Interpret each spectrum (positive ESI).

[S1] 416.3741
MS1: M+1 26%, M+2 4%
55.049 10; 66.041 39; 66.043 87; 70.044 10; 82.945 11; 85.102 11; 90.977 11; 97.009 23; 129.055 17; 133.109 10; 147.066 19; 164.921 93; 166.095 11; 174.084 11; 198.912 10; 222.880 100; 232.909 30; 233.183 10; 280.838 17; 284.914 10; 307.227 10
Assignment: Best ion formula, uncertain: C24H50NO4+. This scan alone may not settle the call. Much of the strong signal is not assigned to this ion. RT 385 s. CE 27.5.

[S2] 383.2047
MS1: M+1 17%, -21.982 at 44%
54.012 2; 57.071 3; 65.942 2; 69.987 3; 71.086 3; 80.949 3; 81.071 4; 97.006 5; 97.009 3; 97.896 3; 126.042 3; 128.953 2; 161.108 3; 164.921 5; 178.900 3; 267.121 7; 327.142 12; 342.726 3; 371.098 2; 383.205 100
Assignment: Likely Tributyl citrate, CCCCOC(=O)CC(O)(CC(=O)OCCCC)C(=O)OCCCC (C18H32O7, [M+Na]+). RT 373 s. CE 27.5.

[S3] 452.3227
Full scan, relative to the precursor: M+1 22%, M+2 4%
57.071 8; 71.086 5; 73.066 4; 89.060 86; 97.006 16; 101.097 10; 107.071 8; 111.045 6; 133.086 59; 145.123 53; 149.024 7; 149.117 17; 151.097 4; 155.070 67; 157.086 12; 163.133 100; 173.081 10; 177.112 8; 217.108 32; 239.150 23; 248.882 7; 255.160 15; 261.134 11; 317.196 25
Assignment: Likely Bis[2-(2-butoxyethoxy)ethyl] hexandioate, CCCCOCCOCCOC(=O)CCCCC(=O)OCCOCCOCCCC (C22H42O8, [M+NH4]+). RT 372 s. CE 27.5.
Peak assignments: 57.071: C4H9+ (piece *CCCC); 71.086: C5H11+; 73.066: C4H9O+ (piece *OCCCC); 89.060: C4H9O2+; 101.097: C6H13O+ (piece *CCOCCCC); 107.071: C4H11O3+; 111.045: C6H7O2+; 133.086: C6H13O3+; 145.123: C8H17O2+ (piece *CCOCCOCCCC); 149.024: C8H5O3+; 149.117: C7H17O3+; 151.097: C6H15O4+; 155.070: C8H11O3+; 157.086: C8H13O3+; 163.133: C8H19O3+ (piece *OCCOCCOCCCC); 173.081: C8H13O4+; 177.112: C8H17O4+; 217.108: C10H17O5+; 239.150: C10H23O6+
Ranked candidates for C22H42O8 [M+NH4]+: 0.72 Bis[2-(2-butoxyethoxy)ethyl] hexandioate, CCCCOCCOCCOC(=O)CCCCC(=O)OCCOCCOCCCC; 0.28 other

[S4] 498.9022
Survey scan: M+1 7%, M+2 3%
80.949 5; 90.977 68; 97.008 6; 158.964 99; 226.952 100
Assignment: Reads as salt cluster ion (C7H3O10F6Na6+). RT 388 s. CE 27.5.

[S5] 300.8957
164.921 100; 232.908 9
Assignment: Likely inorganic or metal-containing ion. The spectrum may be mixed. RT 387 s. CE 27.5.

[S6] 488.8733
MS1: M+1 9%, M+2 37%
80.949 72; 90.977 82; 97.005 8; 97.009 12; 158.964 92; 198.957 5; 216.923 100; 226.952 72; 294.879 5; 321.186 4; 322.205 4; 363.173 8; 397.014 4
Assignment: Likely inorganic or metal-containing ion. RT 383 s. CE 27.5.

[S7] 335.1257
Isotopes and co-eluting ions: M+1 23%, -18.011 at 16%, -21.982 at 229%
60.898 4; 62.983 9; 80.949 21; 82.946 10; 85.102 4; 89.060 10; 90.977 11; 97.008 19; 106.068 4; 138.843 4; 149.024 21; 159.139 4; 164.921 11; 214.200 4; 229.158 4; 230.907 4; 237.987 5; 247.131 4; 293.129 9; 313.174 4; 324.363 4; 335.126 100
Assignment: The ion is C19H20NaO4+. Another ion of the same compound would help confirm this. RT 383 s. CE 27.5.

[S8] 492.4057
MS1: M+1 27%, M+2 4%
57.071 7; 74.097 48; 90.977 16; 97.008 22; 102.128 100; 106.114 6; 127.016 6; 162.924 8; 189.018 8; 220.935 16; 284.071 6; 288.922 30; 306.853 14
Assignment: Best ion formula, uncertain: C30H54NO4+. RT 384 s. CE 27.5.
Peak assignments: 57.071: C4H9+

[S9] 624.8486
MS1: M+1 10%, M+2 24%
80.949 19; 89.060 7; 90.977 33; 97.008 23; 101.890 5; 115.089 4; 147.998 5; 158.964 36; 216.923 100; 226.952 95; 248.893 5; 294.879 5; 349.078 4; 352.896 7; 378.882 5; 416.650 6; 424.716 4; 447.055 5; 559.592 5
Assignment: Likely inorganic or metal-containing ion. RT 378 s. CE 27.5.

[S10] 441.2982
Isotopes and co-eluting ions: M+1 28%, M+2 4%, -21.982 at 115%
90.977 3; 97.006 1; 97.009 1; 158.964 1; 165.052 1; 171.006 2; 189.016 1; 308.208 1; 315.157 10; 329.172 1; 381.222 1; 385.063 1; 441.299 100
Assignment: Likely Diisononyl phthalate, CC(C)CCCCCCOC(=O)c1ccccc1C(=O)OCCCCCCC(C)C or a close isomer (C26H42O4, [M+Na]+). Class: Benzene and substituted derivatives. RT 385 s. CE 27.5.
Peak assignments: 165.052: C7H10NaO3+; 189.016: C8H6NaO4+; 315.157: C17H24NaO4+ (C9H18 lost); 441.299: C26H42NaO4+ precursor
Ranked candidates for C26H42O4 [M+Na]+: 0.73 Diisononyl phthalate, CC(C)CCCCCCOC(=O)c1ccccc1C(=O)OCCCCCCC(C)C; 0.07 Bis(3,5,5-trimethylhexyl) phthalate, CC(CCOC(=O)c1ccccc1C(=O)OCCC(C)CC(C)(C)C)CC(C)(C)C; 0.05 Dinonyl phthalate, CCCCCCCCCOC(=O)c1ccccc1C(=O)OCCCCCCCCC; 0.03 bis(2,4-dimethylheptyl) benzene-1,2-dicarboxylate, CCCC(C)CC(C)COC(=O)c1ccccc1C(=O)OCC(C)CC(C)CCC; 0.12 other

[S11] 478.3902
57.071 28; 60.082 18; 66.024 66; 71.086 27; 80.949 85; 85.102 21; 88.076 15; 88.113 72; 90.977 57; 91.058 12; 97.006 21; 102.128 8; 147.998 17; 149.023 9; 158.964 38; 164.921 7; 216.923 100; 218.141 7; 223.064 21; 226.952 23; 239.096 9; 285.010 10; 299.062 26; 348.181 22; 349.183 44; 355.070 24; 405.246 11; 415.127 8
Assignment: Best ion formula, uncertain: C29H52NO4+. This scan alone may not settle the call. Much of the strong signal is not assigned to this ion. The spectrum may be mixed. RT 378 s. CE 27.5.

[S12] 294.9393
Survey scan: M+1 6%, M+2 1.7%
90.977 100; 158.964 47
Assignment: Likely inorganic or metal-containing ion. RT 383 s. CE 27.5.

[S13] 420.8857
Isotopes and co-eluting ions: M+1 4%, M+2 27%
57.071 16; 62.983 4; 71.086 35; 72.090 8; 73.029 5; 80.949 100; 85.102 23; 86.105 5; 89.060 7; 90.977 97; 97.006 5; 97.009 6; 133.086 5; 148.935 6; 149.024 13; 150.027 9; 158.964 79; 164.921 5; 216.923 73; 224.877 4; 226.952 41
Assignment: Likely inorganic or metal-containing ion. RT 377 s. CE 27.5.

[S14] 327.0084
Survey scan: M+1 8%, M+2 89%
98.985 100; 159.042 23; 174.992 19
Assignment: Best ion formula, uncertain: C9H19Cl3O4P+. RT 372 s. CE 27.5.

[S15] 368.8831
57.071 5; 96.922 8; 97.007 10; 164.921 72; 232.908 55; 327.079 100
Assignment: Likely inorganic or metal-containing ion. The spectrum may be mixed. RT 384 s. CE 27.5.

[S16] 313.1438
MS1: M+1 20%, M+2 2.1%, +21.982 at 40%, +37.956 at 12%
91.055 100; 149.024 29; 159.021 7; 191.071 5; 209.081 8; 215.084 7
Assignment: Likely Benzyl butyl phthalate, CCCCOC(=O)c1ccccc1C(=O)OCc1ccccc1 or a close isomer (C19H20O4, [M+H]+). Class: Benzene and substituted derivatives. RT 380 s. CE 27.5.
Peak assignments: 91.055: C7H7+; 149.024: C8H5O3+ (C11H16O lost); 191.071: C11H11O3+ (C8H10O lost); 209.081: C11H13O4+ (C8H8 lost)
Ranked candidates for C19H20O4 [M+H]+: 0.83 Benzyl butyl phthalate, CCCCOC(=O)c1ccccc1C(=O)OCc1ccccc1; 0.17 other

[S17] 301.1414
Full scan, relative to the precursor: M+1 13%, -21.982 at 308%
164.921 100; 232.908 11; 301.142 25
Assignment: The ion is C16H22NaO4+. Another ion of the same compound would help confirm this. Much of the strong signal is not assigned to this ion. RT 375 s. CE 27.5.

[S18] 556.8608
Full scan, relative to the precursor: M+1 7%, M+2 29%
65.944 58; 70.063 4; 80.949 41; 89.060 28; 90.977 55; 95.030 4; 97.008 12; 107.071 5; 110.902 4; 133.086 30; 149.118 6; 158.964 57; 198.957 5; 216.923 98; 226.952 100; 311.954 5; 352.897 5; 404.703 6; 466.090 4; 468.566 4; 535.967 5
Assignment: Likely inorganic or metal-containing ion. RT 376 s. CE 27.5.

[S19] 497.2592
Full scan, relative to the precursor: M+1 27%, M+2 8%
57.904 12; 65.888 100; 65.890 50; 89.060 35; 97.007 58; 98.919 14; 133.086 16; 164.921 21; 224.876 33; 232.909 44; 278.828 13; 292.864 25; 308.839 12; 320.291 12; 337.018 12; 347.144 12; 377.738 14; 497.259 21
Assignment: Best ion formula, uncertain: C28H43KO3P+. Another ion of the same compound would help confirm this. Much of the strong signal is not assigned to this ion. RT 379 s. CE 27.5.

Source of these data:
Source: Homo sapiens
MS platform: Thermo Q Exactive Orbitrap
Study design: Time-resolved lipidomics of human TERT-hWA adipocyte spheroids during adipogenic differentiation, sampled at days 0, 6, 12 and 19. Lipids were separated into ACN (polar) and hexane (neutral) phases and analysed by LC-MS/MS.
Sample metadata: strain: TERT-hWA; material: Adipocyte spheroids; time: day 0; method: hexane phase; reversed phase C18; positive mode; treatment: adipogenic differentiation cocktail; extract: hexane phase
Dataset: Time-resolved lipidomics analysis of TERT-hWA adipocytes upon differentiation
